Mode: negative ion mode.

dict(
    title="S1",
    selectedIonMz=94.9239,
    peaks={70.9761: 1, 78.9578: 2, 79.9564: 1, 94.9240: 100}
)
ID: Likely inorganic or metal-containing ion. (p = 0.80). Retention 7.1 min. CE 40.

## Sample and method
Organism: Homo sapiens
Instrument: Thermo Q Exactive HF-X Orbitrap
Study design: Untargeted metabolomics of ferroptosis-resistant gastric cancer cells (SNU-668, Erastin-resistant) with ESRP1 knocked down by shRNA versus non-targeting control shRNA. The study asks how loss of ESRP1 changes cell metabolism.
Sample: strain: SNU-668 Erastin-resistant; genotype: non-targeting control shRNA; material: gastric cancer cells; method: negative ion mode; sample source: NC2
Dataset: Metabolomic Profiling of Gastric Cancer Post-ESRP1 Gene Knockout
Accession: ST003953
